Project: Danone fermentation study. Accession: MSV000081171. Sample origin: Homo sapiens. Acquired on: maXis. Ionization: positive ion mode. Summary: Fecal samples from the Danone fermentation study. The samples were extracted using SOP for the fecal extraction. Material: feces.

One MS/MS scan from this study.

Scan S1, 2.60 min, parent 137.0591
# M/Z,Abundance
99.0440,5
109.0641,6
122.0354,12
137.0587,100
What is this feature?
Best ion formula, uncertain: C8H9O2+.
Peak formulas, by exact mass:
- 99.0440 C5H7O2+ (C3H2 lost)
- 109.0641 C7H9O+ (CO lost)
- 122.0354 C7H6O2+•
- 137.0587 C8H9O2+ (precursor)
